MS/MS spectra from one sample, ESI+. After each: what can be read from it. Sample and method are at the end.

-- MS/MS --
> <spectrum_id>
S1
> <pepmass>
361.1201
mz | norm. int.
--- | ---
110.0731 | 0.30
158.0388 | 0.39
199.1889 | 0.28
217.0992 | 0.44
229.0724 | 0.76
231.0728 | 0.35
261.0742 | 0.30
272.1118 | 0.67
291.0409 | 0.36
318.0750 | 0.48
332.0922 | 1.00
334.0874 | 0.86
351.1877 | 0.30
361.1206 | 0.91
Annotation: Losses from the precursor: C8H13NO5 to 158.0388. Formula: undetermined. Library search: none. tR 115 s.

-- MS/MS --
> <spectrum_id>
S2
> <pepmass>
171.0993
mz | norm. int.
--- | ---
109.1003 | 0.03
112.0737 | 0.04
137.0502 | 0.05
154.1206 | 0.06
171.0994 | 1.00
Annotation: Ion formula C7H16NaO3+; adduct and structure open. Another ion of the same compound would help confirm this. tR 132 s.

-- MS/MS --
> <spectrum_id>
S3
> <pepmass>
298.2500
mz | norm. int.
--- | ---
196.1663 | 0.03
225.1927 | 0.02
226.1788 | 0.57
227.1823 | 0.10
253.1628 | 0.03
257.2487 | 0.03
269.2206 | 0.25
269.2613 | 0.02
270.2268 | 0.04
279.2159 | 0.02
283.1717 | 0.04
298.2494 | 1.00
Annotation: Tentative formulas, best first: C16H32N3O2+ 0.09. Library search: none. tR 133 s.

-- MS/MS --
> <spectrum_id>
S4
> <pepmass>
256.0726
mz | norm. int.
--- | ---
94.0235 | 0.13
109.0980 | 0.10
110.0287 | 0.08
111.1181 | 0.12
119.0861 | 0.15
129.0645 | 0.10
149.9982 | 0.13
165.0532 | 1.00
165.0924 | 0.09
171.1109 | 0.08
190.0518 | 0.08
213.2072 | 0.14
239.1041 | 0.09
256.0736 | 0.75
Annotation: Tentative formulas, best first: C11H15NO4P+ 0.35. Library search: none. tR 140 s.

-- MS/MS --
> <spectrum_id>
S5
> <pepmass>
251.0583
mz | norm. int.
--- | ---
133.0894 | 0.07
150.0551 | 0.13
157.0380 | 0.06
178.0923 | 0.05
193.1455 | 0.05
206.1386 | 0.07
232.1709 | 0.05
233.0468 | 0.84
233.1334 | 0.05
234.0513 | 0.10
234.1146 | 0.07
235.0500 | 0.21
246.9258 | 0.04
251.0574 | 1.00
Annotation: Losses from the precursor: H2O to 233.0468. Tentative formulas, best first: C12H12ClN2O2+ 0.35; C10H11N4O2S+ 0.09. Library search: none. tR 146 s.

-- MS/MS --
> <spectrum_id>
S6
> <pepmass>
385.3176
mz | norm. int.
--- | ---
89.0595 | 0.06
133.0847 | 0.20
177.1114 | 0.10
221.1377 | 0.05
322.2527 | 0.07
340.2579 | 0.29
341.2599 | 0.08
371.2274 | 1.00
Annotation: Losses from the precursor: C2H7N to 340.2579. Low-mass fragments fit 89.0595 C4H9O2+. Formula: undetermined. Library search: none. tR 148 s.

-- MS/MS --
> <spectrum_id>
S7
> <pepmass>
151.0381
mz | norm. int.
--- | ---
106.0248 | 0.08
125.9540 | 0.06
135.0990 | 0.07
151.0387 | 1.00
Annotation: Ion formula C8H7O3+; adduct and structure open. Possibly formed in the source. tR 152 s.

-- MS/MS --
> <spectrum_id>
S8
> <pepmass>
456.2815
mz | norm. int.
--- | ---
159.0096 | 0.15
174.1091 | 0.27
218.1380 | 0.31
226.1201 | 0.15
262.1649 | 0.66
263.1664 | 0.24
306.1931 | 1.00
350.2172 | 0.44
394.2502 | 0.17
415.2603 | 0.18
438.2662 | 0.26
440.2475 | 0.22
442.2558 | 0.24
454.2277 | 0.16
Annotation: Tentative composition C20H42NO10+. Another ion of the same compound would help confirm this. Confidence 0.88. tR 155 s.
Peak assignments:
- 218.1380: C10H20NO4+
- 262.1649: C12H24NO5+
- 306.1931: C14H28NO6+
- 350.2172: C16H32NO7+
- 438.2662: C20H40NO9+ loss of H2O
- 440.2475: C19H38NO10+ loss of CH4

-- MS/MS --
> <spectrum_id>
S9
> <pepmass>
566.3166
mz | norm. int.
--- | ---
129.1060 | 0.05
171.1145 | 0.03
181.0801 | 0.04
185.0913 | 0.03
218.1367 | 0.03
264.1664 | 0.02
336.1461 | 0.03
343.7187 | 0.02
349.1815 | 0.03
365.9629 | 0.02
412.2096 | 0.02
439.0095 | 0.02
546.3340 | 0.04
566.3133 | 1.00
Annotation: Tentative composition C24H49NNaO12+. Another ion of the same compound would help confirm this. Confidence 0.72. tR 166 s.
Peak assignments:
- 218.1367: C10H20NO4+
- 566.3133: C24H49NNaO12+ (precursor)

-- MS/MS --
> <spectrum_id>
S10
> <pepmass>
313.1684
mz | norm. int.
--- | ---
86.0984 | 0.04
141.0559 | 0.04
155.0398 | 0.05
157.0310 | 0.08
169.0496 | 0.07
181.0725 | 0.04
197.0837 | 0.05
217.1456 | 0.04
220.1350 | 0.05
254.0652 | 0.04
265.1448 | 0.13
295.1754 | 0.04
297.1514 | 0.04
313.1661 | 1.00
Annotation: Tentative formulas, best first: C14H25N4O2S+ 0.24. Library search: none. tR 172 s.

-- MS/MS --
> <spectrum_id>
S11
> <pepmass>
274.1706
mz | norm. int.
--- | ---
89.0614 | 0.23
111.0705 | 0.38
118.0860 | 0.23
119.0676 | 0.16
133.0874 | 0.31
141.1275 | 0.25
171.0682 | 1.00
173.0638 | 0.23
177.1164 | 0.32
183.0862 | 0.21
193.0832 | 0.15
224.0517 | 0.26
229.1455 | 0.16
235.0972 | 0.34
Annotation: Low-mass fragments fit 118.0860 C5H12NO2+. Formula: undetermined. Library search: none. tR 173 s.

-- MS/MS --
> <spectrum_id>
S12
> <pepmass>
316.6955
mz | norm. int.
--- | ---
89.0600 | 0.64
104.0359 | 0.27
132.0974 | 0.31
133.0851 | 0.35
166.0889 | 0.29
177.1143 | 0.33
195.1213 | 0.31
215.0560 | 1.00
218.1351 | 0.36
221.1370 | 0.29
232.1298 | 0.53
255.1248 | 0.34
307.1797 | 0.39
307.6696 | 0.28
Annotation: Low-mass fragments fit 89.0600 C4H9O2+. Formula: undetermined. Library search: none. tR 176 s.

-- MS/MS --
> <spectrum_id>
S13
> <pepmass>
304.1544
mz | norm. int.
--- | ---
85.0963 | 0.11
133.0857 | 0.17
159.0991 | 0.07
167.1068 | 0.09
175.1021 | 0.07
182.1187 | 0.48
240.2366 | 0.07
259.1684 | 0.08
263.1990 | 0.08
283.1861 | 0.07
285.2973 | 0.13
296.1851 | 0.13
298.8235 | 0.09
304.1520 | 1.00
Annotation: [M+H]+ of C17H21NO4; a weak lead is Cocaine, COC(=O)C1C(OC(=O)c2ccccc2)CC2CCC1N2C or something close to it. tR 178 s.

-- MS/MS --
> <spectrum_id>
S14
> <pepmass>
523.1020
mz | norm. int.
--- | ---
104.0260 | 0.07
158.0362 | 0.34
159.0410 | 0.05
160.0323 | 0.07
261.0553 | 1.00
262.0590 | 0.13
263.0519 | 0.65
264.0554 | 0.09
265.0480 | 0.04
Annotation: Tentative formulas, best first: C22H23N2O11S+ 0.09. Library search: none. tR 183 s.

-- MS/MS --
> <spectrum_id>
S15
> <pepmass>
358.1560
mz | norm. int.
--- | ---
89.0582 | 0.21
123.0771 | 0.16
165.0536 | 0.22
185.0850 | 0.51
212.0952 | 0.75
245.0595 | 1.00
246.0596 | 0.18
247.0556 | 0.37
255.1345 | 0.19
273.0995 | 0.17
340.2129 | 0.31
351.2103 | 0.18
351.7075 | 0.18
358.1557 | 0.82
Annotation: Losses from the precursor: C6H10O4 to 212.0952. Low-mass fragments fit 89.0582 C4H9O2+. Formula: undetermined. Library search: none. tR 183 s.

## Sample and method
Species: Homo sapiens
Acquired on: maXis
Preparation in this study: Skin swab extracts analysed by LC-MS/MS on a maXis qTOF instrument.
This injection: material: skin swab extract
Project: skin swabs
